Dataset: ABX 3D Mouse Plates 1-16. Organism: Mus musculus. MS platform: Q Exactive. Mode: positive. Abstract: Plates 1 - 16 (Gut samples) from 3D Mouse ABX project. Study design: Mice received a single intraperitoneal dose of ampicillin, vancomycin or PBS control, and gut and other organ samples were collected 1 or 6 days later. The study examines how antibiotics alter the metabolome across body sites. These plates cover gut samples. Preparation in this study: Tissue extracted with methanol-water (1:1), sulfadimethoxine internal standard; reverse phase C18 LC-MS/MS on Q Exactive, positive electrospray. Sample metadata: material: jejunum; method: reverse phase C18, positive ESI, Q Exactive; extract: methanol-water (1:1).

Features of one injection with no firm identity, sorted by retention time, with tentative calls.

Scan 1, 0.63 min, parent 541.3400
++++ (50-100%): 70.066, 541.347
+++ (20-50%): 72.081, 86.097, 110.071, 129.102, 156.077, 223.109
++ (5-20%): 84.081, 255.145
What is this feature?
By mass alone: 86.097 C5H12N+, 72.081 C4H10N+, 70.066 C4H8N+. Often a marker: 86.097 (leucine or isoleucine immonium), 70.066 (proline immonium); isomers are possible.

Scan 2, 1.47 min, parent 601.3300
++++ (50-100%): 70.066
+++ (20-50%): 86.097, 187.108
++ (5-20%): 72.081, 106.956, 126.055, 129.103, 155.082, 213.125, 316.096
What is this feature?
Ion formula probably C25H45N8O9+. This ion alone may not settle the call.

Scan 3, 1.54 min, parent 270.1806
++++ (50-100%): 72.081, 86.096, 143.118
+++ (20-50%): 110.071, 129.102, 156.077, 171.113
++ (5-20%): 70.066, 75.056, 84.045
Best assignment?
Ranked ion formulas (unconfirmed): C13H24N3O3+ (93% of fragment height). If right, neutral C13H23N3O3, [M+H]+. Assuming C13H24N3O3+: assigned ions: 143.118 C7H15N2O+, 86.096 C5H12N+, 72.081 C4H10N+.

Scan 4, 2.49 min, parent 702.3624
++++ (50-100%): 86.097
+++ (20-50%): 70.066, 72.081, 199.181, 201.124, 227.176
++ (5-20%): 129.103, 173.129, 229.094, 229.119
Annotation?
By mass alone: 86.097 C5H12N+, 72.081 C4H10N+, 70.066 C4H8N+. Often a marker: 70.066 (proline immonium); isomers are possible.

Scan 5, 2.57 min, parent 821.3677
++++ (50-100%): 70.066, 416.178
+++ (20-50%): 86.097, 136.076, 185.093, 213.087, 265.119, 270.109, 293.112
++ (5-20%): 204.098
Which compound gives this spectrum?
Main product ions: 416.178 C16H26N5O8+, 213.087 C9H13N2O4+, 185.093 C8H13N2O3+, 136.076 C8H10NO+, 86.097 C5H12N+, 70.066 C4H8N+. Likely formula C36H52N8O14 ([M+H]+, ion C36H53N8O14+). Likely class: Polypeptides.

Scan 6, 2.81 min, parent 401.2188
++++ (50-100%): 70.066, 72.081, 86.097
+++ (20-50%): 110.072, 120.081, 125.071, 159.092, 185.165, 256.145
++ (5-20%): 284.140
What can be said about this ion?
Fragment formulas: 125.071 C6H9N2O+, 120.081 C8H10N+, 110.072 C5H8N3+, 86.097 C5H12N+, 72.081 C4H10N+, 70.066 C4H8N+. [M+H]+ of C21H28N4O4; a weak lead is CC(C)C(N)C(=O)NC(Cc1c[nH]c2ccccc12)C(=O)N1CCCC1C(=O)O or something close to it. Likely class: Carboxylic acids and derivatives.
Possible structures for C21H28N4O4 [M+H]+ (probability): CC(C)C(N)C(=O)NC(Cc1c[nH]c2ccccc12)C(=O)N1CCCC1C(=O)O (0.13) | other (0.87)

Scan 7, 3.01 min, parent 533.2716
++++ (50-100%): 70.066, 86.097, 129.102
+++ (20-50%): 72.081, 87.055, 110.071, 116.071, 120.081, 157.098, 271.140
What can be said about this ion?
Fragment formulas: 87.055 C3H7N2O+, 86.097 C5H12N+, 72.081 C4H10N+, 70.066 C4H8N+. [M+H]+ of C25H36N6O7; a weak lead is CC(C)C(NC(=O)CN)C(=O)NC(CC(N)=O)C(=O)NC(Cc1ccccc1)C(=O)N1CCCC1C(=O)O or something close to it.
Possible structures for C25H36N6O7 [M+H]+ (probability): CC(C)C(NC(=O)CN)C(=O)NC(CC(N)=O)C(=O)NC(Cc1ccccc1)C(=O)N1CCCC1C(=O)O (0.55) | other (0.45)

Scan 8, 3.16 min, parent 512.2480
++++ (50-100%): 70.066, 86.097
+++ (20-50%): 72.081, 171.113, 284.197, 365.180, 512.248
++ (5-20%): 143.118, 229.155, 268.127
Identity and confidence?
By mass alone: 171.113 C8H15N2O2+, 86.097 C5H12N+, 70.066 C4H8N+. Often a marker: 86.097 (leucine or isoleucine immonium), 70.066 (proline immonium); isomers are possible.

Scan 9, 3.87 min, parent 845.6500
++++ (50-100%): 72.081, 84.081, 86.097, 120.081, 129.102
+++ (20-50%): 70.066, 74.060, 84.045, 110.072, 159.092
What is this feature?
By mass alone: 86.097 C5H12N+, 84.081 C5H10N+, 72.081 C4H10N+. Often a marker: 86.097 (leucine or isoleucine immonium), 84.081 (lysine or pipecolate immonium); isomers are possible.

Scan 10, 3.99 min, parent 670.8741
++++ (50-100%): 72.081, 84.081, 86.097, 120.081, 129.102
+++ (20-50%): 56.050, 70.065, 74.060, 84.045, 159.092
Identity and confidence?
By mass alone: 120.081 C8H10N+, 86.097 C5H12N+, 72.081 C4H10N+. Often a marker: 120.081 (phenylalanine immonium), 86.097 (leucine or isoleucine immonium); isomers are possible.

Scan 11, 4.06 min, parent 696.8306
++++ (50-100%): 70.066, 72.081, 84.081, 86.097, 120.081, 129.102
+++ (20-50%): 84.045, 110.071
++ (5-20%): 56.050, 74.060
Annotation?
By mass alone: 120.081 C8H10N+, 86.097 C5H12N+, 72.081 C4H10N+. Often a marker: 120.081 (phenylalanine immonium), 86.097 (leucine or isoleucine immonium); isomers are possible.

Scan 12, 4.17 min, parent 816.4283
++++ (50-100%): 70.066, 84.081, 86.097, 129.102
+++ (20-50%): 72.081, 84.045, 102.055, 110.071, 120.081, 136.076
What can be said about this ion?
By mass alone: 86.097 C5H12N+, 84.081 C5H10N+, 70.066 C4H8N+. Often a marker: 86.097 (leucine or isoleucine immonium), 84.081 (lysine or pipecolate immonium), 70.066 (proline immonium); isomers are possible.

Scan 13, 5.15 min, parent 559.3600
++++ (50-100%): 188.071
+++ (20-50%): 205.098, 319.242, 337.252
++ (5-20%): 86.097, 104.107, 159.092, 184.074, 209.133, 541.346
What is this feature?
By mass alone: 159.092 C10H11N2+, 104.107 C5H14NO+, 86.097 C5H12N+. Often a marker: 159.092 (tryptophan immonium); isomers are possible. Ranked ion formulas (unconfirmed): C29H47N6O5+ (86% of fragment height).

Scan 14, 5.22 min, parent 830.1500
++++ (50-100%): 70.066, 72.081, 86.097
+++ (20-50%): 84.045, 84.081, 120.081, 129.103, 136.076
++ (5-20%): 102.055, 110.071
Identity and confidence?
By mass alone: 86.097 C5H12N+, 72.081 C4H10N+, 70.066 C4H8N+. Often a marker: 86.097 (leucine or isoleucine immonium), 70.066 (proline immonium); isomers are possible.

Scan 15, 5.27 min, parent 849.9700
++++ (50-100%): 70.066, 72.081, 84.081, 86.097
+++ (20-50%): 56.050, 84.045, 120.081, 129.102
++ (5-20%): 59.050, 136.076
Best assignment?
By mass alone: 86.097 C5H12N+, 84.081 C5H10N+, 70.066 C4H8N+. Often a marker: 86.097 (leucine or isoleucine immonium), 84.081 (lysine or pipecolate immonium), 70.066 (proline immonium); isomers are possible.

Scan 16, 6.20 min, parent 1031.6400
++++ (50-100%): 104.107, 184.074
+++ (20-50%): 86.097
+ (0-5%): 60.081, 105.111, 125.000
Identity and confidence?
By mass alone: 104.107 C5H14NO+, 86.097 C5H12N+. Often a marker: 104.107 (choline); isomers are possible.
